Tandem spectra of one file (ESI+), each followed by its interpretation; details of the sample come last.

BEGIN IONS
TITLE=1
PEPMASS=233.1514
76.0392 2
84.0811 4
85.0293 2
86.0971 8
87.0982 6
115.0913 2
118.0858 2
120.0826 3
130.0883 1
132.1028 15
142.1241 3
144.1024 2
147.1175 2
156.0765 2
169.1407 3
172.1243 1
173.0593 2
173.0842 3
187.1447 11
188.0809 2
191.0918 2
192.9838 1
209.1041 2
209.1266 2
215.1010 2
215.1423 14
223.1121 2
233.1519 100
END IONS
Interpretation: Ion C10H21N2O4+, likely [M+H]+ of C10H20N2O4; structure open. Class: Carboxylic acids and derivatives. Observed at 93 s.
Annotated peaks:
233.1519 C10H21N2O4+ precursor
187.1447 C9H19N2O2+ (loss of CH2O2)
144.1024 C7H14NO2+ (loss of C3H7NO2)
142.1241 C8H16NO+ (loss of C2H5NO3)
132.1028 C6H14NO2+
130.0883 C6H12NO2+
120.0826 C8H10N+
118.0858 C5H12NO2+
86.0971 C5H12N+
85.0293 C4H5O2+
84.0811 C5H10N+
76.0392 C2H6NO2+
Possible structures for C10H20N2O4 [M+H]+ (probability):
2-[(3-amino-2-hydroxybutanoyl)amino]-4-methylpentanoic acid, CC(C)CC(NC(=O)C(O)C(C)N)C(=O)O 0.20
not listed 0.80

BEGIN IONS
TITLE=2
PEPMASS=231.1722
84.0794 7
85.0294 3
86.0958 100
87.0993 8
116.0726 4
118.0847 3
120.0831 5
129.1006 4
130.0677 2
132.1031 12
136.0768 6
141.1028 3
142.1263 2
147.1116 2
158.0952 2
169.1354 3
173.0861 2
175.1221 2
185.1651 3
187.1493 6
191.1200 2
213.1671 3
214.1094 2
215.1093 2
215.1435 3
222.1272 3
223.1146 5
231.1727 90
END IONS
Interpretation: Ion C11H23N2O3+, likely [M+H]+ of C11H22N2O3; structure open. Observed at 96 s.
Annotated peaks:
231.1727 C11H23N2O3+ precursor
136.0768 C8H10NO+ (loss of C3H13NO2)
132.1031 C6H14NO2+ (loss of C5H9NO)
116.0726 C5H10NO2+
86.0958 C5H12N+
Possible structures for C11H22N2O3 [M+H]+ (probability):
CCCCNCC(=O)NC(C(=O)O)C(C)C 0.06
Leucylvaline, CC(C)CC(N)C(=O)NC(C(=O)O)C(C)C 0.04
not listed 0.90

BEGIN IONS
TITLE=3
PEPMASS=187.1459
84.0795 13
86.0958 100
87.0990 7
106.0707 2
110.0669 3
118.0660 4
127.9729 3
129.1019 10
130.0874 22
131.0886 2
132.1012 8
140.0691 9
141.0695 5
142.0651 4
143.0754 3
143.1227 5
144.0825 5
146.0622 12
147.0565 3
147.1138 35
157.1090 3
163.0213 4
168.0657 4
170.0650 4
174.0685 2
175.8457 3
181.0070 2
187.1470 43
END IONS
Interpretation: Ion C9H19N2O2+, likely [M+H]+ of C9H18N2O2; structure open. Observed at 98 s.
Annotated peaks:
187.1470 C9H19N2O2+ precursor
147.1138 C6H15N2O2+ (loss of C3H4)
132.1012 C6H14NO2+ (loss of C3H5N)
130.0874 C6H12NO2+ (loss of C3H7N)
129.1019 C6H13N2O+ (loss of C3H6O)
86.0958 C5H12N+

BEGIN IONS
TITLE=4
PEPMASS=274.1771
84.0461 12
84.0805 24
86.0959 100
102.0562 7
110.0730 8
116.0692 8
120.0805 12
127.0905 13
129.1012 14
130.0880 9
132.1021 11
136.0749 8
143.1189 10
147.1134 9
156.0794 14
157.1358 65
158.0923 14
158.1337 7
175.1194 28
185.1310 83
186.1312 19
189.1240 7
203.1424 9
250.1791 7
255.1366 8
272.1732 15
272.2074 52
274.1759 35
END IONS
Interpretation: Ion C12H24N3O4+, likely [M+H]+ of C12H23N3O4; structure open. Observed at 98 s.
Annotated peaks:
274.1759 C12H24N3O4+ precursor
189.1240 C8H17N2O3+ (loss of C4H7NO)
185.1310 C9H17N2O2+ (loss of C3H7NO2)
158.0923 C6H12N3O2+
157.1358 C8H17N2O+
147.1134 C6H15N2O2+
143.1189 C7H15N2O+
132.1021 C6H14NO2+
130.0880 C6H12NO2+
120.0805 C8H10N+
102.0562 C4H8NO2+
86.0959 C5H12N+
84.0805 C5H10N+
84.0461 C4H6NO+

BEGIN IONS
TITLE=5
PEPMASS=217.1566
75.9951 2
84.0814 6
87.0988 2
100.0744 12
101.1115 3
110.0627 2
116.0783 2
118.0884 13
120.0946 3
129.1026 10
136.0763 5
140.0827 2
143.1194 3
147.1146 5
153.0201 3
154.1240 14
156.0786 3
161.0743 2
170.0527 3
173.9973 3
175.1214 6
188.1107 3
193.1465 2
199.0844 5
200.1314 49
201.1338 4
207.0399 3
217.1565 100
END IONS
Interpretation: The ion is C10H21N2O3+. A better scan would help confirm this. Observed at 96 s.

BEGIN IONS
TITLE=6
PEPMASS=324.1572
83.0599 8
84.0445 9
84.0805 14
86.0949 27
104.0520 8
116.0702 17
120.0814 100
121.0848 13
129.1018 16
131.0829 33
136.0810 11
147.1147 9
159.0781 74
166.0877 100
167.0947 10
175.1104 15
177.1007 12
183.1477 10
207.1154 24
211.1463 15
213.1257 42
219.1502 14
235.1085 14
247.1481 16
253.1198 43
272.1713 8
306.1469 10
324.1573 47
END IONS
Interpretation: Likely Ala-Ser-Phe, CC(N)C(=O)NC(CO)C(=O)NC(Cc1ccccc1)C(=O)O or a close isomer (C15H21N3O5, [M+H]+). Observed at 114 s.
Annotated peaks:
324.1573 C15H22N3O5+ precursor
306.1469 C15H20N3O4+ (loss of H2O)
253.1198 C12H17N2O4+ (loss of C3H5NO)
235.1085 C12H15N2O3+ (loss of C3H7NO2)
219.1502 C13H19N2O+
213.1257 C10H17N2O3+
211.1463 C11H19N2O2+
207.1154 C11H15N2O2+
166.0877 C9H12NO2+
159.0781 C6H11N2O3+
147.1147 C6H15N2O2+
131.0829 C5H11N2O2+
129.1018 C6H13N2O+
120.0814 C8H10N+
116.0702 C5H10NO2+
84.0805 C5H10N+
84.0445 C4H6NO+
83.0599 C4H7N2+
Possible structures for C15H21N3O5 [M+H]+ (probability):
Ala-Ser-Phe, CC(N)C(=O)NC(CO)C(=O)NC(Cc1ccccc1)C(=O)O 0.72
not listed 0.28

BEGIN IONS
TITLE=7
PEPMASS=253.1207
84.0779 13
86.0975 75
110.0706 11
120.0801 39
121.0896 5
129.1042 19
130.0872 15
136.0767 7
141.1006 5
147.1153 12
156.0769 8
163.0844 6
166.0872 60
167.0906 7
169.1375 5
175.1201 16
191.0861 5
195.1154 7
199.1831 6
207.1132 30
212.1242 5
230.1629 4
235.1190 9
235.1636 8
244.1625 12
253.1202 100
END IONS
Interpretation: Likely Ser-phe, NC(CO)C(=O)NC(Cc1ccccc1)C(=O)O or a close isomer (C12H16N2O4, [M+H]+). Observed at 105 s.
Annotated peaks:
253.1202 C12H17N2O4+ precursor
207.1132 C11H15N2O2+ (loss of CH2O2)
195.1154 C10H15N2O2+ (loss of C2H2O2)
166.0872 C9H12NO2+ (loss of C3H5NO2)
136.0767 C8H10NO+
130.0872 C6H12NO2+
129.1042 C6H13N2O+
120.0801 C8H10N+
86.0975 C5H12N+
Possible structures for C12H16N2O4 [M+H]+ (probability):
Ser-phe, NC(CO)C(=O)NC(Cc1ccccc1)C(=O)O 0.72
not listed 0.28

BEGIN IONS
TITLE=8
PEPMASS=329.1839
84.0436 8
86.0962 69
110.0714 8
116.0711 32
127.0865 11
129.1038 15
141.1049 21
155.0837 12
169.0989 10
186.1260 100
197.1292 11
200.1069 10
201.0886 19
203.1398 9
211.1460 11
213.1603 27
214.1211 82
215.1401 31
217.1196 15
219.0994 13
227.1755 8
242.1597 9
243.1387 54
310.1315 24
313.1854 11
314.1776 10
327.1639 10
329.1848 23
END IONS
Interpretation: Ion C14H25N4O5+, likely [M+H]+ of C14H24N4O5; structure open. Observed at 105 s.
Annotated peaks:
329.1848 C14H25N4O5+ precursor
227.1755 C12H23N2O2+
219.0994 C8H15N2O5+
217.1196 C9H17N2O4+
215.1401 C10H19N2O3+
213.1603 C11H21N2O2+
211.1460 C11H19N2O2+
203.1398 C9H19N2O3+
201.0886 C8H13N2O4+
197.1292 C10H17N2O2+
169.0989 C8H13N2O2+
155.0837 C7H11N2O2+
129.1038 C6H13N2O+
127.0865 C6H11N2O+
116.0711 C5H10NO2+
110.0714 C5H8N3+
86.0962 C5H12N+
Possible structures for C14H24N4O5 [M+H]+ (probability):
Asn-Val-Pro, CC(C)C(NC(=O)C(N)CC(N)=O)C(=O)N1CCCC1C(=O)O 0.19
not listed 0.81

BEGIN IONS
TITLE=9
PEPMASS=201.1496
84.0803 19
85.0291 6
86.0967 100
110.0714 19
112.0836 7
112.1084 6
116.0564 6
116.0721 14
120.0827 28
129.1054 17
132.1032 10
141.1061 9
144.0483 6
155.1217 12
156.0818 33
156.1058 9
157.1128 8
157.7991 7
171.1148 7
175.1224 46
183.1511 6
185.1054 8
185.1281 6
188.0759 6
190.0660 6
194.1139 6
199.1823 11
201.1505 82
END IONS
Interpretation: By mass alone: 85.0291 C4H5O2+. Observed at 109 s.

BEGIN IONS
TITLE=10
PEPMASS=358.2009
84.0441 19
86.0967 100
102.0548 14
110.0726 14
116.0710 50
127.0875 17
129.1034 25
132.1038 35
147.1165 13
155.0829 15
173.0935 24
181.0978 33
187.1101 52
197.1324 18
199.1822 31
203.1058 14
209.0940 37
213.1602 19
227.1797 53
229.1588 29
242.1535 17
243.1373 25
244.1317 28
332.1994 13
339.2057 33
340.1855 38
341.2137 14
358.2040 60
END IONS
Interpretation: Mass differences fit C5H7NO3 to 229.1588. By mass alone: 132.1038 C6H14NO2+, 116.0710 C5H10NO2+, 102.0548 C4H8NO2+, 86.0967 C5H12N+. Commonly read as 86.0967 (leucine or isoleucine immonium), though other structures fit. Observed at 117 s.

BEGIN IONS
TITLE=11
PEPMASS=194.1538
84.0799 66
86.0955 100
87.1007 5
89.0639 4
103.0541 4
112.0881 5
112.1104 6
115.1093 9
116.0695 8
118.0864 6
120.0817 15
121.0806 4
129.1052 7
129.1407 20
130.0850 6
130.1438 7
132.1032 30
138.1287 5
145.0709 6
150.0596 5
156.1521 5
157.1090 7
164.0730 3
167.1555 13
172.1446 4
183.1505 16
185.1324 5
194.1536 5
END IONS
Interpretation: By mass alone: 138.1287 C9H16N+, 129.1407 C7H17N2+, 120.0817 C8H10N+, 86.0955 C5H12N+, 84.0799 C5H10N+. Commonly read as 120.0817 (phenylalanine immonium), 86.0955 (leucine or isoleucine immonium), 84.0799 (lysine or pipecolate immonium), though other structures fit. Observed at 112 s.

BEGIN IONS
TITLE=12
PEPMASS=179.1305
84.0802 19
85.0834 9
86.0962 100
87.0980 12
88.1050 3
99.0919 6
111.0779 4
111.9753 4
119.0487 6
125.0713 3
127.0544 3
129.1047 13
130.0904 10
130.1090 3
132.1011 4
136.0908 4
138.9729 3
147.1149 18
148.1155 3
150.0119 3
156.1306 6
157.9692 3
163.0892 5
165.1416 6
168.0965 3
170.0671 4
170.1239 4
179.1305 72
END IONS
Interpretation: By mass alone: 99.0919 C5H11N2+, 86.0962 C5H12N+, 84.0802 C5H10N+. Commonly read as 86.0962 (leucine or isoleucine immonium), 84.0802 (lysine or pipecolate immonium), though other structures fit. Observed at 94 s.

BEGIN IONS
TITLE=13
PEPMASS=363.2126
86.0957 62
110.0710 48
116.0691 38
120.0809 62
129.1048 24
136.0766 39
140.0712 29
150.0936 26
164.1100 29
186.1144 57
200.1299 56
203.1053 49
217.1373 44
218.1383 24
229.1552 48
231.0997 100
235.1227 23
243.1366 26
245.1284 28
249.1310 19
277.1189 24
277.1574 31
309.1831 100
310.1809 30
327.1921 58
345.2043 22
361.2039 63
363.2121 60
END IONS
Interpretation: Ion formula probably C16H31N2O7+. A better scan would help confirm this. Observed at 118 s.
Annotated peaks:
363.2121 C16H31N2O7+ precursor
345.2043 C16H29N2O6+ (loss of H2O)
327.1921 C16H27N2O5+ (loss of 2 H2O)
309.1831 C16H25N2O4+ (loss of 3 H2O)
277.1574 C15H21N2O3+ (loss of CH10O4)
245.1284 C14H17N2O2+
243.1366 C11H19N2O4+
231.0997 C9H15N2O5+
229.1552 C11H21N2O3+
218.1383 C10H20NO4+
203.1053 C8H15N2O4+
200.1299 C10H18NO3+
186.1144 C9H16NO3+
140.0712 C7H10NO2+
136.0766 C8H10NO+
120.0809 C8H10N+
86.0957 C5H12N+

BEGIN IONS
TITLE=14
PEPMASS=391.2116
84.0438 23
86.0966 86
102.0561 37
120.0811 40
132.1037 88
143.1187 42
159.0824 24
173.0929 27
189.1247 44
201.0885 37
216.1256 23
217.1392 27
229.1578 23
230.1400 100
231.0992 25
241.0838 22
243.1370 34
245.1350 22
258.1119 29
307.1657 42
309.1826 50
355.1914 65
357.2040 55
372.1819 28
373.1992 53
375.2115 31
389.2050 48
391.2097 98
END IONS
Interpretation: Mass differences fit H2O to 373.1992, 2 H2O to 355.1914, C6H10O5 to 229.1578. By mass alone: 132.1037 C6H14NO2+, 102.0561 C4H8NO2+, 86.0966 C5H12N+. Commonly read as 86.0966 (leucine or isoleucine immonium), though other structures fit. Ranked ion formulas (unconfirmed): C17H31N2O8+ (87% of fragment height). Observed at 116 s.

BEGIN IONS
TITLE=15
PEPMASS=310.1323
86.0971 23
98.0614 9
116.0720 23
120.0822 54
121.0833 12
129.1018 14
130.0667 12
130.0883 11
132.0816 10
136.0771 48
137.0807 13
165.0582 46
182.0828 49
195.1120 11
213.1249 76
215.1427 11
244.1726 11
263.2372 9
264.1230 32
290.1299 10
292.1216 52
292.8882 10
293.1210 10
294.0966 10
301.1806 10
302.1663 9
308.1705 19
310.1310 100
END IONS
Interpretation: Mass differences fit H2O to 292.1216, C6H12O6 to 130.0667. By mass alone: 132.0816 C9H10N+, 130.0883 C6H12NO2+, 130.0667 C9H8N+, 120.0822 C8H10N+, 116.0720 C5H10NO2+, 98.0614 C5H8NO+, 86.0971 C5H12N+. Commonly read as 130.0667 (indole methylene), 120.0822 (phenylalanine immonium), 86.0971 (leucine or isoleucine immonium), though other structures fit. Observed at 94 s.

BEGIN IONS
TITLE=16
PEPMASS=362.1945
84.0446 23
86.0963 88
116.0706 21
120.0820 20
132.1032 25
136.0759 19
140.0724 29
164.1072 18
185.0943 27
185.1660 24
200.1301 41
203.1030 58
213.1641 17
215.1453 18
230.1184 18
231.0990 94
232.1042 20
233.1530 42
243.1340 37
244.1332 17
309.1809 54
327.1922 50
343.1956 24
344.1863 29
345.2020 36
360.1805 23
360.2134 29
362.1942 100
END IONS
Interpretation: Ion C15H28N3O7+, likely [M+H]+ of C15H27N3O7; structure open. Observed at 112 s.
Annotated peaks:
362.1942 C15H28N3O7+ precursor
344.1863 C15H26N3O6+ (loss of H2O)
243.1340 C11H19N2O4+
231.0990 C9H15N2O5+
230.1184 C14H16NO2+
203.1030 C8H15N2O4+
200.1301 C10H18NO3+
185.1660 C10H21N2O+
185.0943 C8H13N2O3+
164.1072 C10H14NO+
140.0724 C7H10NO2+
136.0759 C8H10NO+
132.1032 C6H14NO2+
120.0820 C8H10N+
116.0706 C5H10NO2+
86.0963 C5H12N+
84.0446 C4H6NO+

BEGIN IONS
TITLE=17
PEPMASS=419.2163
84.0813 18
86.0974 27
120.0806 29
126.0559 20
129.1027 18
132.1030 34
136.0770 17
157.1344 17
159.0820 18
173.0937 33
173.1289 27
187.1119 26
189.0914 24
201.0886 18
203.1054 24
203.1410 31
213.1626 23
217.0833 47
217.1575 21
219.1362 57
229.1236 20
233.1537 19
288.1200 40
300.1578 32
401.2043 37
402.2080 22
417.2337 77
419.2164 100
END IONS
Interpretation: Ion C17H31N4O8+, likely [M+H]+ of C17H30N4O8; structure open. A better scan would help confirm this. Observed at 117 s.
Annotated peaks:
419.2164 C17H31N4O8+ precursor
401.2043 C17H29N4O7+ (loss of H2O)
300.1578 C13H22N3O5+
288.1200 C11H18N3O6+
233.1537 C15H21O2+
229.1236 C15H17O2+
219.1362 C9H19N2O4+
217.1575 C10H21N2O3+
217.0833 C8H13N2O5+
213.1626 C11H21N2O2+
203.1410 C9H19N2O3+
203.1054 C8H15N2O4+
201.0886 C8H13N2O4+
189.0914 C12H13O2+
187.1119 C13H15O+
173.1289 C8H17N2O2+
173.0937 C7H13N2O3+
159.0820 C11H11O+
157.1344 C8H17N2O+
136.0770 C8H10NO+
132.1030 C6H14NO2+
129.1027 C6H13N2O+
126.0559 C6H8NO2+
120.0806 C8H10N+
86.0974 C5H12N+
84.0813 C5H10N+

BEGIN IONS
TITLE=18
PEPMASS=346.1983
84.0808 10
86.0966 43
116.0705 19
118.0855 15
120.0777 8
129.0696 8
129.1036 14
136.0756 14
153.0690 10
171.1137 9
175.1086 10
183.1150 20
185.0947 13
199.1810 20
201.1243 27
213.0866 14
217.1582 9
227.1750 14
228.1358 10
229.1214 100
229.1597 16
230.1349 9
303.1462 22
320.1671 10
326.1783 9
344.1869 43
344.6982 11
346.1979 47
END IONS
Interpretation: Ion C15H28N3O6+, likely [M+H]+ of C15H27N3O6; structure open. Observed at 118 s.
Annotated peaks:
346.1979 C15H28N3O6+ precursor
229.1214 C10H17N2O4+
228.1358 C10H18N3O3+
227.1750 C12H23N2O2+
213.0866 C9H13N2O4+
201.1243 C9H17N2O3+
199.1810 C11H23N2O+
185.0947 C8H13N2O3+
183.1150 C9H15N2O2+
175.1086 C7H15N2O3+
171.1137 C8H15N2O2+
136.0756 C8H10NO+
129.1036 C6H13N2O+
129.0696 C10H9+
120.0777 C3H10N3O2+
118.0855 C5H12NO2+
116.0705 C5H10NO2+
86.0966 C5H12N+
84.0808 C5H10N+

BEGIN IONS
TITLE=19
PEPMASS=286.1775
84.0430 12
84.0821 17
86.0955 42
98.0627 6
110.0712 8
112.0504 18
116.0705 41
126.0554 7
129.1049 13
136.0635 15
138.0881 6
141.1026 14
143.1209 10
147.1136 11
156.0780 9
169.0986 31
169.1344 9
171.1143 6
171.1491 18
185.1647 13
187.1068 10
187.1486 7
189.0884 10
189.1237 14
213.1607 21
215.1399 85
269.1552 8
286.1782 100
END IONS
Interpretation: Ion C13H24N3O4+, likely [M+H]+ of C13H23N3O4; structure open. Observed at 98 s.
Annotated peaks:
286.1782 C13H24N3O4+ precursor
215.1399 C10H19N2O3+ (loss of C3H5NO)
213.1607 C11H21N2O2+ (loss of C2H3NO2)
189.1237 C8H17N2O3+ (loss of C5H7NO)
189.0884 C7H13N2O4+ (loss of C6H11N)
185.1647 C10H21N2O+
171.1491 C9H19N2O+
171.1143 C8H15N2O2+
169.1344 C9H17N2O+
169.0986 C8H13N2O2+
156.0780 C6H10N3O2+
147.1136 C6H15N2O2+
141.1026 C7H13N2O+
138.0881 C3H12N3O3+
126.0554 C6H8NO2+
116.0705 C5H10NO2+
112.0504 C4H6N3O+
110.0712 C5H8N3+
86.0955 C5H12N+
84.0821 C5H10N+
Possible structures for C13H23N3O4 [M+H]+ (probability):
Ala-Pro-Val, CC(N)C(=O)N1CCCC1C(=O)NC(C(=O)O)C(C)C 0.24
not listed 0.76

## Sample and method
Organism or sample type: Mus musculus
MS platform: maXis
This injection: strain: C57Bl/6; health: obese, CD8KO; time: 11 months; extract: ethanol-water (9:1); antibiotics: none; material: feces; genotype: Cd8a knockout; method: reverse phase C18, ESI positive, maXis Impact HD; treatment: high-fat diet
Dataset: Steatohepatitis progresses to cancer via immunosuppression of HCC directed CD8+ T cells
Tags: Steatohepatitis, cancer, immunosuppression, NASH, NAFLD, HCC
